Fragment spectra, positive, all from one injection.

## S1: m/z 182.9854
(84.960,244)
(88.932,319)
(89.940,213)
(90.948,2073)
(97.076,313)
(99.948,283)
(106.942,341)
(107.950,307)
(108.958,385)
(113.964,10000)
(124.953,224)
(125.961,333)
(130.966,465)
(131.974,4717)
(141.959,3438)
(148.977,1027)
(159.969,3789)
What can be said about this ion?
Likely inorganic or metal-containing ion. Estimated probability 0.80. RT = 2.2 min

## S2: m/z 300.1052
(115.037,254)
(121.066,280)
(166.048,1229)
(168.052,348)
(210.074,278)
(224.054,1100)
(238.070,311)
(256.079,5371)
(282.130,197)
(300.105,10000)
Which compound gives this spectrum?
Ion C11H19NNaO7+, likely [M+Na]+ of C11H19NO7; structure open. Estimated probability 0.76. RT = 2.3 min.
Assigned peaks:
- 115.037 C3H8NaO3+
- 121.066 C8H9O+
- 166.048 C6H9NNaO3+
- 210.074 C8H13NNaO4+ loss of C3H6O3
- 224.054 C8H11NNaO5+ loss of C3H8O2
- 238.070 C9H13NNaO5+ loss of C2H6O2
- 256.079 C9H15NNaO6+ loss of C2H4O
- 300.105 precursor

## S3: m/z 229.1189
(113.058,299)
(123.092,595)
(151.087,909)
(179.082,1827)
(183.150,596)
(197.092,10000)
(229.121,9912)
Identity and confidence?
Losses from the precursor: CH4O to 197.092. Ranked ion formulas (unconfirmed): C10H17N2O4+ (77% of fragment height). Top candidate: [M+H]+ of C10H16N2O4. Under C10H17N2O4+: fragment formulas: 197.092 C9H13N2O3+, 179.082 C9H11N2O2+, 151.087 C8H11N2O+, 123.092 C7H11N2+. RT = 2.3 min

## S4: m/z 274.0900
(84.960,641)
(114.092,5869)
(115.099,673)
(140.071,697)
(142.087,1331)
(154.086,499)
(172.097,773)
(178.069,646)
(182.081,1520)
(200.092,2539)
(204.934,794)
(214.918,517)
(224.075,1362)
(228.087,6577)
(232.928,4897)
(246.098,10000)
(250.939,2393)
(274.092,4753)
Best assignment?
Best ion formula, uncertain: C11H16NO7+. Estimated probability 0.73. RT = 2.3 min.
Assigned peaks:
- 114.092 C6H12NO+
- 140.071 C7H10NO2+
- 142.087 C7H12NO2+
- 154.086 C8H12NO2+
- 172.097 C8H14NO3+
- 182.081 C9H12NO3+ loss of C2H4O4
- 200.092 C9H14NO4+ loss of C2H2O3
- 228.087 C10H14NO5+ loss of CH2O2
- 246.098 C10H16NO6+ loss of CO
- 274.092 precursor

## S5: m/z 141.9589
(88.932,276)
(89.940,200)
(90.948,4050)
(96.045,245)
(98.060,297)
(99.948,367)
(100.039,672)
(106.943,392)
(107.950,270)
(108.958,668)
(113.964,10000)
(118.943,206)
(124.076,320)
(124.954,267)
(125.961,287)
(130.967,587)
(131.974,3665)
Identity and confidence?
Likely inorganic or metal-containing ion. Estimated probability 0.80. RT = 2.3 min

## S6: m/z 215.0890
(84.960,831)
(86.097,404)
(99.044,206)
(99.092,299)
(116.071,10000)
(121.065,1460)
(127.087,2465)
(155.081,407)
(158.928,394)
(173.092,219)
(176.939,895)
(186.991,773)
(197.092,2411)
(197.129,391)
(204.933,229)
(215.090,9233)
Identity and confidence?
Best ion formula, uncertain: C8H16NaO5+. The call may need more than this one scan. Some main peaks are unassigned, so the spectrum may be mixed. RT = 2.3 min

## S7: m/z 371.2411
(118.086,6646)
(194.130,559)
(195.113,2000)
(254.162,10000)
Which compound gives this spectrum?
Fragments with one fitting formula: 118.086 C5H12NO2+. RT = 2.3 min

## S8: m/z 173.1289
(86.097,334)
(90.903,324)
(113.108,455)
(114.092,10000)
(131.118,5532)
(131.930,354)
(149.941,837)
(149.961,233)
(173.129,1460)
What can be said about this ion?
[M+H]+ of C8H16N2O2, probably N-(4-acetamidobutyl)acetamide, CC(=O)NCCCCNC(C)=O. Class: Carboxylic acids and derivatives. Estimated probability 0.76. RT = 2.3 min.
Assigned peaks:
- 113.108 C6H13N2+ loss of C2H4O2
- 114.092 C6H12NO+ from *CCCCNC(C)=O
- 131.118 C6H15N2O+ loss of C2H2O
- 173.129 precursor
Structure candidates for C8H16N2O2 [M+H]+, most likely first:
- N-(4-acetamidobutyl)acetamide, CC(=O)NCCCCNC(C)=O: 0.76
- other: 0.24

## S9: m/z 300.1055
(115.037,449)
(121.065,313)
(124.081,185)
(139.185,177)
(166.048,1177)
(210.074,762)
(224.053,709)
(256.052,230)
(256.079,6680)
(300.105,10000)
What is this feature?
Ion C11H19NNaO7+, likely [M+Na]+ of C11H19NO7; structure open. Estimated probability 0.76. RT = 2.4 min.
Assigned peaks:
- 115.037 C3H8NaO3+
- 121.065 C8H9O+
- 166.048 C6H9NNaO3+
- 210.074 C8H13NNaO4+ loss of C3H6O3
- 224.053 C8H11NNaO5+ loss of C3H8O2
- 256.079 C9H15NNaO6+ loss of C2H4O
- 300.105 precursor

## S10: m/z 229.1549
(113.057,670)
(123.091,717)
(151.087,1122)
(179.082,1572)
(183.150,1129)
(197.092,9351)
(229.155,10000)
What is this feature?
Best ion formula, uncertain: C11H21N2O3+. RT = 2.4 min

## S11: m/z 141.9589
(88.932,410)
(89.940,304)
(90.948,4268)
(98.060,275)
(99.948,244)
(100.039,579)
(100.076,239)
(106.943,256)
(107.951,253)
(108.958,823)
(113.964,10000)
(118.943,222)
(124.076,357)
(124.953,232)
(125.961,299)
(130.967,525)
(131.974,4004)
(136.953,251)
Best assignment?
Likely inorganic or metal-containing ion. Estimated probability 0.80. RT = 2.4 min

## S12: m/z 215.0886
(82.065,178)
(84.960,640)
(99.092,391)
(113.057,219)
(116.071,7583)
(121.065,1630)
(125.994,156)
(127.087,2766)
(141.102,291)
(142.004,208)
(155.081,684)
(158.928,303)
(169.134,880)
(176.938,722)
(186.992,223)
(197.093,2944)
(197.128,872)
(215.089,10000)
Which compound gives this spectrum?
Fragments with one fitting formula: 99.092 C5H11N2+. RT = 2.4 min

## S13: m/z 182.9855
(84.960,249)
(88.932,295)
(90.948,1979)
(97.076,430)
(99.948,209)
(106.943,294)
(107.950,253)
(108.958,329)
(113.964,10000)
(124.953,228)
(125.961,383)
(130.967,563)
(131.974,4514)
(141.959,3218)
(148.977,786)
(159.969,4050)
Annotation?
Likely inorganic or metal-containing ion. Estimated probability 0.80. RT = 2.4 min

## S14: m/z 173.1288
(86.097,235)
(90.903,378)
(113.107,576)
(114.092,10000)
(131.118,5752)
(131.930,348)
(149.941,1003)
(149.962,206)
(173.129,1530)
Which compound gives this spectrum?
[M+H]+ of C8H16N2O2, probably N-(4-acetamidobutyl)acetamide, CC(=O)NCCCCNC(C)=O. Class: Carboxylic acids and derivatives. Estimated probability 0.76. RT = 2.4 min.
Assigned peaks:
- 113.107 C6H13N2+ loss of C2H4O2
- 114.092 C6H12NO+ from *CCCCNC(C)=O
- 131.118 C6H15N2O+ loss of C2H2O
- 173.129 precursor
Structure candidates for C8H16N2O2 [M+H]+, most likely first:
- N-(4-acetamidobutyl)acetamide, CC(=O)NCCCCNC(C)=O: 0.76
- other: 0.24

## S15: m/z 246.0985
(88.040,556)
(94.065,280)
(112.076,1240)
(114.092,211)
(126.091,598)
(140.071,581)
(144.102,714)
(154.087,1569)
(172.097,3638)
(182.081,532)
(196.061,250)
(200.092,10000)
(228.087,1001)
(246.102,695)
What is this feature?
Ion C10H16NO6+, likely [M+H]+ of C10H15NO6; structure open. Estimated probability 0.86. RT = 2.5 min.
Assigned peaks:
- 88.040 C3H6NO2+
- 112.076 C6H10NO+
- 126.091 C7H12NO+
- 140.071 C7H10NO2+
- 144.102 C7H14NO2+
- 154.087 C8H12NO2+ loss of C2H4O4
- 172.097 C8H14NO3+ loss of C2H2O3
- 182.081 C9H12NO3+ loss of CH2O2 + H2O
- 200.092 C9H14NO4+ loss of CH2O2
- 228.087 C10H14NO5+ loss of H2O

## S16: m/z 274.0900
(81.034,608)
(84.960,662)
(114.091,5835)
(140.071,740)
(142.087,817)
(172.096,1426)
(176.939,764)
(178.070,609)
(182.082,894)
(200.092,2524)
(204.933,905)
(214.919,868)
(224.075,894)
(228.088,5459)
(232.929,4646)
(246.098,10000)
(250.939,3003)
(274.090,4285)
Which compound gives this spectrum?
Best ion formula, uncertain: C11H16NO7+. Estimated probability 0.73. RT = 2.5 min.
Assigned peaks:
- 81.034 C5H5O+
- 114.091 C6H12NO+
- 140.071 C7H10NO2+
- 142.087 C7H12NO2+
- 172.096 C8H14NO3+
- 182.082 C9H12NO3+ loss of C2H4O4
- 200.092 C9H14NO4+ loss of C2H2O3
- 224.075 C7H14NO7+ loss of C4H2
- 228.088 C10H14NO5+ loss of CH2O2
- 246.098 C10H16NO6+ loss of CO
- 274.090 precursor

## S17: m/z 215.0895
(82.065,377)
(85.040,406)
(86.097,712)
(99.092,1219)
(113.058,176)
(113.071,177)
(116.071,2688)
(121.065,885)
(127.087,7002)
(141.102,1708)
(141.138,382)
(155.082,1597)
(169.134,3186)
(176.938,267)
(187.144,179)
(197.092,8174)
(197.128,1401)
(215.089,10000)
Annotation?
Best ion formula, uncertain: C8H16NaO5+. Another ion of the same compound would help confirm this. Some main peaks are unassigned, so the spectrum may be mixed. RT = 2.5 min

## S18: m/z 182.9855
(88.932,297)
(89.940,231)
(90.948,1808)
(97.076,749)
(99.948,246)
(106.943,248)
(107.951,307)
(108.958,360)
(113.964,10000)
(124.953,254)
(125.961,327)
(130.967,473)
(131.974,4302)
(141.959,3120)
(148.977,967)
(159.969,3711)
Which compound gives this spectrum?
Likely inorganic or metal-containing ion. Estimated probability 0.80. RT = 2.5 min

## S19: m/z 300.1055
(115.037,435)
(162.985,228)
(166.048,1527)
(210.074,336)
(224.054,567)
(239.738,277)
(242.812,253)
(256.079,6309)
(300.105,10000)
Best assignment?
Ion C11H19NNaO7+, likely [M+Na]+ of C11H19NO7; structure open. Estimated probability 0.76. RT = 2.5 min.
Assigned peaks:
- 115.037 C3H8NaO3+
- 166.048 C6H9NNaO3+
- 210.074 C8H13NNaO4+ loss of C3H6O3
- 256.079 C9H15NNaO6+ loss of C2H4O
- 300.105 precursor

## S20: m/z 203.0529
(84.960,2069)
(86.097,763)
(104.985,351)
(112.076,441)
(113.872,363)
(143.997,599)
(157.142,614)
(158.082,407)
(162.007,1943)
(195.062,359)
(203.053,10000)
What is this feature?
Unassigned. RT = 2.5 min

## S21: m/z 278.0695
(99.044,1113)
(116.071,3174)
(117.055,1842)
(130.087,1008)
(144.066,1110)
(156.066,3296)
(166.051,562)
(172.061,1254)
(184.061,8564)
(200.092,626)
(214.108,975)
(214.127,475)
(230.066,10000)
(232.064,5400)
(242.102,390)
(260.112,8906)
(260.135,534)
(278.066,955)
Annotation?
Best ion formula, uncertain: C10H16NO6S+. Estimated probability 0.65. RT = 2.5 min.
Assigned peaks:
- 99.044 C5H7O2+
- 116.071 C5H10NO2+
- 117.055 C5H9O3+
- 130.087 C6H12NO2+
- 144.066 C6H10NO3+
- 156.066 C7H10NO3+
- 172.061 C7H10NO4+
- 184.061 C8H10NO4+ loss of C2H6O2S
- 200.092 C9H14NO4+ loss of CH2O2S
- 214.108 C10H16NO4+ loss of O2S
- 230.066 C9H12NO6+ loss of CH4S
- 232.064 C9H14NO4S+ loss of CH2O2
- 278.066 precursor

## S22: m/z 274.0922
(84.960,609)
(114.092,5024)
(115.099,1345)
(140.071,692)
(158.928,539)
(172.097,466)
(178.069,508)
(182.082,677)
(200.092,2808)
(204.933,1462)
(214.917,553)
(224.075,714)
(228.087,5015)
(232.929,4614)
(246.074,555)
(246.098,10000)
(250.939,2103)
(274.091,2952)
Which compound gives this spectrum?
Best ion formula, uncertain: C11H16NO7+. Estimated probability 0.73. RT = 2.6 min.
Assigned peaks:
- 114.092 C6H12NO+
- 140.071 C7H10NO2+
- 172.097 C8H14NO3+
- 182.082 C9H12NO3+ loss of C2H4O4
- 200.092 C9H14NO4+ loss of C2H2O3
- 228.087 C10H14NO5+ loss of CH2O2
- 246.098 C10H16NO6+ loss of CO
- 274.091 precursor

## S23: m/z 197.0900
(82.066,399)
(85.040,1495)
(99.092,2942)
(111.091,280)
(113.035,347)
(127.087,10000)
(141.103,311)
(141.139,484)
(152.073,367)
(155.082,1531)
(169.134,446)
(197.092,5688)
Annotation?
Ion C9H13N2O3+, likely [M+H]+ of C9H12N2O3; structure open. Estimated probability 0.88. RT = 2.6 min.
Assigned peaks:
- 85.040 C3H5N2O+
- 99.092 C5H11N2+ loss of C4H2O3
- 127.087 C6H11N2O+ loss of C3H2O2
- 155.082 C7H11N2O2+ loss of C2H2O
- 197.092 precursor

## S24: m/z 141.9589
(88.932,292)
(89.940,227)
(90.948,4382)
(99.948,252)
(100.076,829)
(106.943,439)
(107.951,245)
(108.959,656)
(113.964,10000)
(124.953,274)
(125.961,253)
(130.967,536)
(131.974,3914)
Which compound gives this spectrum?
Likely inorganic or metal-containing ion. Estimated probability 0.80. RT = 2.6 min

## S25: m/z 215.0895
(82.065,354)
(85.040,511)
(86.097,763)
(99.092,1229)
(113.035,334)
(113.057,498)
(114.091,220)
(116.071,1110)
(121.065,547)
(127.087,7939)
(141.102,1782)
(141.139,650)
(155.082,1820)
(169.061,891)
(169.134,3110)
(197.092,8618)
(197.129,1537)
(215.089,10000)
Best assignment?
Best ion formula, uncertain: C8H16NaO5+. Another ion of the same compound would help confirm this. Some main peaks are unassigned, so the spectrum may be mixed. RT = 2.6 min

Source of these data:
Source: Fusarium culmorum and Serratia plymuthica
Acquired on: Q-Exactive
Preparation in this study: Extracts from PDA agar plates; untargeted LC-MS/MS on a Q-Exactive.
Medium: PDA agar
Treatment: co-culture interaction zone
Project: Fusarium - Serratia Interaction
Keywords: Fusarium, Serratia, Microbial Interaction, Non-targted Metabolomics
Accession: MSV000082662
